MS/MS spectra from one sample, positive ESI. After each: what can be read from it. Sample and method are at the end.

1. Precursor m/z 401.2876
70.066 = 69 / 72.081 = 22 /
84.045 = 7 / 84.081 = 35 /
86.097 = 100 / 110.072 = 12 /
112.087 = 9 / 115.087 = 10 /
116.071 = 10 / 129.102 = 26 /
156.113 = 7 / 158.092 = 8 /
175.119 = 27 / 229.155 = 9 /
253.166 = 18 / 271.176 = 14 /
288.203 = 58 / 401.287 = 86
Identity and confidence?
Tentatively Ile-Arg-Leu, CCC(C)C(N)C(=O)NC(CCCN=C(N)N)C(=O)NC(CC(C)C)C(=O)O or a related isomer (C18H36N6O4, [M+H]+). Class: Polypeptides. Estimated probability 0.52. Retention 7.7 min.
Peak assignments: 401.287 precursor; 288.203 C12H26N5O3+; 271.176 C12H23N4O3+; 253.166 C12H21N4O2+; 229.155 C11H21N2O3+; 175.119 C6H15N4O2+; 158.092 C6H12N3O2+; 156.113 C7H14N3O+; 129.102 C6H13N2O+; 116.071 C5H10NO2+; 115.087 C5H11N2O+; 112.087 C5H10N3+; 110.072 C5H8N3+; 86.097 C5H12N+; 84.081 C5H10N+; 84.045 C4H6NO+; 72.081 C4H10N+; 70.066 C4H8N+

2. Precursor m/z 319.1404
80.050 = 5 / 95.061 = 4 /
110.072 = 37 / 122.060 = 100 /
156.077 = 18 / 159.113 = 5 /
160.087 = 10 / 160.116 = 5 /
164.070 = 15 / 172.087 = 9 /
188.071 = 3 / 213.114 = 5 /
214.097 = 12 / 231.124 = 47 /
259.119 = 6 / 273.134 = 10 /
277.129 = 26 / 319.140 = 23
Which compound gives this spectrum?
C15H19N4O4+; most likely C15H18N4O4 as [M+H]+. No structure assigned. Class: Carboxylic acids and derivatives. Estimated probability 0.90. Retention 7.7 min.
Ranked candidates for C15H18N4O4 [M+H]+: 0.17 CC(=O)c1cccn1CCC(=O)NC(Cc1cnc[nH]1)C(=O)O (in silico); 0.83 other
Peak assignments: 319.140 precursor; 277.129 C13H17N4O3+ (loss of C2H2O); 273.134 C14H17N4O2+ (loss of CH2O2); 259.119 C13H15N4O2+ (loss of C2H4O2); 231.124 C12H15N4O+ (loss of C3H4O3); 214.097 C12H12N3O+; 213.114 C12H13N4+; 172.087 C10H10N3+; 164.070 C9H10NO2+; 160.087 C9H10N3+; 159.113 C7H15N2O2+; 156.077 C6H10N3O2+; 122.060 C7H8NO+; 110.072 C5H8N3+; 80.050 C5H6N+

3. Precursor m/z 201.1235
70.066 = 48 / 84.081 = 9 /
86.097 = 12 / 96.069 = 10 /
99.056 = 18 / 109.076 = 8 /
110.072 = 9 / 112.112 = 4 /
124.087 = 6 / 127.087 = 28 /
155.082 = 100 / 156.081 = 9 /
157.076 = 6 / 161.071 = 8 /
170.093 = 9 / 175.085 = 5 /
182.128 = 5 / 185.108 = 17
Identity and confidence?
C9H17N2O3+; most likely C9H16N2O3 as [M+H]+. No structure assigned. Estimated probability 0.80. Retention 7.8 min.
Ranked candidates for C9H16N2O3 [M+H]+: 0.08 4-(2-ethoxypropyl)piperazine-2,6-dione, CCOC(C)CN1CC(=O)NC(=O)C1; 0.03 ethyl 2-[(3S)-3-amino-2-oxopiperidin-1-yl]acetate, CCOC(=O)CN1CCCC(N)C1=O; 0.89 other
Peak assignments: 155.082 C7H11N2O2+ (loss of C2H6O); 127.087 C6H11N2O+ (loss of C3H6O2); 112.112 C7H14N+ (loss of C2H3NO3); 109.076 C6H9N2+ (loss of C3H8O3); 99.056 C4H7N2O+; 86.097 C5H12N+; 84.081 C5H10N+; 70.066 C4H8N+

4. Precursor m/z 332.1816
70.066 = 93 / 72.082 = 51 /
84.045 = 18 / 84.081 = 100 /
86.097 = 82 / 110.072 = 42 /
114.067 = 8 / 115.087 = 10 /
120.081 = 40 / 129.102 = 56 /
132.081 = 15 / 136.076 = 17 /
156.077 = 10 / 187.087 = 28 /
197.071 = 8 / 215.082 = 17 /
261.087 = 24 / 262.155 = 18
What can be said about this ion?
C14H26N3O6+; most likely C14H25N3O6 as [M+H]+. No structure assigned. Estimated probability 0.77. Retention 7.5 min.
Peak assignments: 215.082 C12H11N2O2+; 187.087 C11H11N2O+; 156.077 C6H10N3O2+; 136.076 C8H10NO+; 132.081 C9H10N+; 129.102 C6H13N2O+; 120.081 C8H10N+; 115.087 C5H11N2O+; 114.067 C4H8N3O+; 110.072 C5H8N3+; 86.097 C5H12N+; 84.081 C5H10N+; 84.045 C4H6NO+; 72.082 C4H10N+; 70.066 C4H8N+

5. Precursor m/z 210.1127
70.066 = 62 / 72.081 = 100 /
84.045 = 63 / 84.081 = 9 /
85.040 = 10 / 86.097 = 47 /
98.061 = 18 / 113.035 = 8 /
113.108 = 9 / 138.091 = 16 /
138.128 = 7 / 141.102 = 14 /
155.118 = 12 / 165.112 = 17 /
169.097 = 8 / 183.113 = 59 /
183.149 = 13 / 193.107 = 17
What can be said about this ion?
Ion formula probably C11H16NO3+. Estimated probability 0.78. Retention 7.7 min.
Peak assignments: 138.128 C9H16N+ (loss of C2O3); 138.091 C8H12NO+ (loss of C3H4O2); 98.061 C5H8NO+; 86.097 C5H12N+; 84.081 C5H10N+; 84.045 C4H6NO+; 72.081 C4H10N+; 70.066 C4H8N+

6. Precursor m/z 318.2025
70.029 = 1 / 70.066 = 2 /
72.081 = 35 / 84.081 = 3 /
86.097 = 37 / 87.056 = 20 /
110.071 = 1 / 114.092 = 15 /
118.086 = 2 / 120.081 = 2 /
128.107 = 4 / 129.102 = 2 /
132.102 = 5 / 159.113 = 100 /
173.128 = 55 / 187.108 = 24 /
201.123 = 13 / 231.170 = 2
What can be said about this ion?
Tentatively Ser-Val-Leu, CC(C)CC(NC(=O)C(NC(=O)C(N)CO)C(C)C)C(=O)O or a related isomer (C14H27N3O5, [M+H]+). Class: Carboxylic acids and derivatives. Estimated probability 0.52. Retention 7.7 min.
Ranked candidates for C14H27N3O5 [M+H]+: 0.20 Ser-Val-Ile, CCC(C)C(NC(=O)C(NC(=O)C(N)CO)C(C)C)C(=O)O; 0.15 Ser-Val-Leu, CC(C)CC(NC(=O)C(NC(=O)C(N)CO)C(C)C)C(=O)O; 0.07 Ser-Leu-Val, CC(C)CC(NC(=O)C(N)CO)C(=O)NC(C(=O)O)C(C)C; 0.58 other
Peak assignments: 201.123 C9H17N2O3+; 187.108 C8H15N2O3+; 173.128 C8H17N2O2+; 159.113 C7H15N2O2+; 132.102 C6H14NO2+; 114.092 C6H12NO+; 87.056 C3H7N2O+; 86.097 C5H12N+; 72.081 C4H10N+

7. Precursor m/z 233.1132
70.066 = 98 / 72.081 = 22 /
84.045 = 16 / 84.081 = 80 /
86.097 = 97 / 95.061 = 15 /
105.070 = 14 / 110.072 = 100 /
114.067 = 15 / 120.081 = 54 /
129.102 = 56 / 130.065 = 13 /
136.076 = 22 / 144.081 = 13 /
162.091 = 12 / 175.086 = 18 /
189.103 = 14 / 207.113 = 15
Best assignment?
C9H17N2O5+; most likely C9H16N2O5 as [M+H]+. No structure assigned. Class: Carboxylic acids and derivatives. A better scan would help confirm this. Estimated probability 0.85. Retention 7.8 min.
Ranked candidates for C9H16N2O5 [M+H]+: 0.11 CC(NC(=O)CCCC(N)C(=O)O)C(=O)O (in silico); 0.89 other
Peak assignments: 136.076 C8H10NO+ (loss of CH7NO4); 129.102 C6H13N2O+; 120.081 C8H10N+; 105.070 C8H9+; 95.061 C5H7N2+; 86.097 C5H12N+; 84.081 C5H10N+; 84.045 C4H6NO+; 72.081 C4H10N+; 70.066 C4H8N+

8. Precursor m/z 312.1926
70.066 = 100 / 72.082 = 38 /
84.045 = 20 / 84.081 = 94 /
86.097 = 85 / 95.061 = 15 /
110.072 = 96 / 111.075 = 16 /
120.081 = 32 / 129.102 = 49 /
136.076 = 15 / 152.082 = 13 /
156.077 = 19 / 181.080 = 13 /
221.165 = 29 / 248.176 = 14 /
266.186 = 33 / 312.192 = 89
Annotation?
C15H26N3O4+; most likely C15H25N3O4 as [M+H]+. No structure assigned. A better scan would help confirm this. Estimated probability 0.72. Retention 7.6 min.
Peak assignments: 312.192 precursor; 266.186 C14H24N3O2+ (loss of CH2O2); 248.176 C14H22N3O+ (loss of CH2O2 + H2O); 221.165 C13H21N2O+ (loss of C2H5NO3); 156.077 C6H10N3O2+; 152.082 C7H10N3O+; 136.076 C8H10NO+; 129.102 C6H13N2O+; 120.081 C8H10N+; 110.072 C5H8N3+; 95.061 C5H7N2+; 86.097 C5H12N+; 84.081 C5H10N+; 84.045 C4H6NO+; 72.082 C4H10N+; 70.066 C4H8N+

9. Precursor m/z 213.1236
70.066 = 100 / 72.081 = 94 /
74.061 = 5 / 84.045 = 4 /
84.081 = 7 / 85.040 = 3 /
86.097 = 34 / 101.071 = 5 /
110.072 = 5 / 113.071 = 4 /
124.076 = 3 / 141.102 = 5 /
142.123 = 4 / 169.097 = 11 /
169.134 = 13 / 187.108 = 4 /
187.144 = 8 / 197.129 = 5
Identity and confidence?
Tentatively Pro-Pro, O=C(O)C1CCCN1C(=O)C1CCCN1 or a related isomer (C10H16N2O3, [M+H]+). Class: Carboxylic acids and derivatives. Estimated probability 0.59. Retention 7.8 min.
Ranked candidates for C10H16N2O3 [M+H]+: 0.59 Pro-Pro, O=C(O)C1CCCN1C(=O)C1CCCN1; 0.41 other
Peak assignments: 187.108 C8H15N2O3+ (loss of C2H2); 169.134 C9H17N2O+ (loss of CO2); 169.097 C8H13N2O2+ (loss of C2H4O); 142.123 C8H16NO+ (loss of C2HNO2); 141.102 C7H13N2O+ (loss of C3H4O2); 101.071 C4H9N2O+; 86.097 C5H12N+; 84.081 C5H10N+; 84.045 C4H6NO+; 74.061 C3H8NO+; 72.081 C4H10N+; 70.066 C4H8N+

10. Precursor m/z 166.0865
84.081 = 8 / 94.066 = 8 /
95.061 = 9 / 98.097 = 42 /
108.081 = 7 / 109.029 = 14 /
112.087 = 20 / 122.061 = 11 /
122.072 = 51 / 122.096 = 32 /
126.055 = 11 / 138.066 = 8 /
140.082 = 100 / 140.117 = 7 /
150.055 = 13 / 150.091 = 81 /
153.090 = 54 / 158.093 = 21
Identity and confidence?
Ion formula C9H12NO2+; adduct and structure open. Retention 7.8 min.

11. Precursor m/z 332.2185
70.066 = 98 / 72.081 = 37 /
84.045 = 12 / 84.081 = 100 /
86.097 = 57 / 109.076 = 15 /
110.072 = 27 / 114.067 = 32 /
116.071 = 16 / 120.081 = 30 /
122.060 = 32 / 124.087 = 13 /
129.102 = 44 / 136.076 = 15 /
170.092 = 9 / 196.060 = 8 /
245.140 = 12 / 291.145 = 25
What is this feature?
C15H30N3O5+; most likely C15H29N3O5 as [M+H]+. No structure assigned. A better scan would help confirm this. Estimated probability 0.80. Retention 7.8 min.
Peak assignments: 170.092 C7H12N3O2+; 136.076 C8H10NO+; 129.102 C6H13N2O+; 124.087 C6H10N3+; 122.060 C7H8NO+; 120.081 C8H10N+; 116.071 C5H10NO2+; 114.067 C4H8N3O+; 110.072 C5H8N3+; 109.076 C6H9N2+; 86.097 C5H12N+; 84.081 C5H10N+; 84.045 C4H6NO+; 72.081 C4H10N+; 70.066 C4H8N+

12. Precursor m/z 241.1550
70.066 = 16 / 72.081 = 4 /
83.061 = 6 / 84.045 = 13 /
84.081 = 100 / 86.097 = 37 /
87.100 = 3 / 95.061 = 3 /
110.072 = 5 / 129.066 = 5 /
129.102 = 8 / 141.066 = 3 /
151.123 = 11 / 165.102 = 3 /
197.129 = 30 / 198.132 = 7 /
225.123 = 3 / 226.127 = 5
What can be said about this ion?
Ion formula probably C12H21N2O3+. This ion alone may not settle the call. Estimated probability 0.88. Retention 7.8 min.
Peak assignments: 197.129 C10H17N2O2+ (loss of C2H4O); 151.123 C9H15N2+ (loss of C3H6O3); 129.102 C6H13N2O+; 129.066 C5H9N2O2+; 86.097 C5H12N+; 84.081 C5H10N+; 84.045 C4H6NO+; 83.061 C4H7N2+; 72.081 C4H10N+; 70.066 C4H8N+

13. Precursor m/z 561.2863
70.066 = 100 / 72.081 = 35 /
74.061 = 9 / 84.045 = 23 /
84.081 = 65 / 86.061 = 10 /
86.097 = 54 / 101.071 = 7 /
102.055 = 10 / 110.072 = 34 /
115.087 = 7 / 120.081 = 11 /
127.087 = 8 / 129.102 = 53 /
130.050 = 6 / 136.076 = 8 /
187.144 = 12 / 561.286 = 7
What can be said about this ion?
Fragments with one fitting formula: 136.076 C8H10NO+, 130.050 C5H8NO3+, 129.102 C6H13N2O+, 127.087 C6H11N2O+, 120.081 C8H10N+, 115.087 C5H11N2O+, 110.072 C5H8N3+, 102.055 C4H8NO2+, 101.071 C4H9N2O+, 86.097 C5H12N+, 86.061 C4H8NO+, 84.081 C5H10N+, 84.045 C4H6NO+, 74.061 C3H8NO+, 72.081 C4H10N+, 70.066 C4H8N+. Formula candidates: C35H37N4O3+ (100% of fragment height). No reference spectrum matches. Retention 7.6 min.

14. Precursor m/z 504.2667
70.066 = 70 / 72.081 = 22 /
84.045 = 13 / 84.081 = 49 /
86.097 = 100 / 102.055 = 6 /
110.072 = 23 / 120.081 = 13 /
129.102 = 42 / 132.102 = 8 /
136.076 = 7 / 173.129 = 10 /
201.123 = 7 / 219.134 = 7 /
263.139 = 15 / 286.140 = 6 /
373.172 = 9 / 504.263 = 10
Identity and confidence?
C21H38N5O9+; most likely C21H37N5O9 as [M+H]+. No structure assigned. A better scan would help confirm this. Estimated probability 0.82. Retention 7.8 min.
Peak assignments: 504.263 precursor; 373.172 C15H25N4O7+; 286.140 C12H20N3O5+; 263.139 C14H19N2O3+; 219.134 C9H19N2O4+; 201.123 C9H17N2O3+; 173.129 C8H17N2O2+; 136.076 C8H10NO+; 132.102 C6H14NO2+; 129.102 C6H13N2O+; 120.081 C8H10N+; 110.072 C5H8N3+; 102.055 C4H8NO2+; 86.097 C5H12N+; 84.081 C5H10N+; 84.045 C4H6NO+; 72.081 C4H10N+; 70.066 C4H8N+

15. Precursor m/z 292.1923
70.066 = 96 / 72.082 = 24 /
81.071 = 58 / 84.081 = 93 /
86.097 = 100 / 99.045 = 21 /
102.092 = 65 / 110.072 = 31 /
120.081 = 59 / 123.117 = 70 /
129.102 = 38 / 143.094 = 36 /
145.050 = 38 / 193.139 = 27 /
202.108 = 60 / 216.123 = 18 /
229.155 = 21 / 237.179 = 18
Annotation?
Fragments with one fitting formula: 123.117 C9H15+, 120.081 C8H10N+, 102.092 C5H12NO+, 99.045 C5H7O2+, 86.097 C5H12N+, 84.081 C5H10N+, 81.071 C6H9+, 72.082 C4H10N+, 70.066 C4H8N+. Formula: undetermined. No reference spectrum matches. Retention 7.8 min.

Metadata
Mass spectrometer: Q Exactive
Study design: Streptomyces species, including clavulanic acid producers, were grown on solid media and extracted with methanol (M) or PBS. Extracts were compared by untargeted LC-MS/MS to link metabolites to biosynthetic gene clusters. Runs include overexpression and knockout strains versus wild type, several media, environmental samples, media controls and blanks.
Run type: medium control
Medium: SY
Extract: PBS
Study: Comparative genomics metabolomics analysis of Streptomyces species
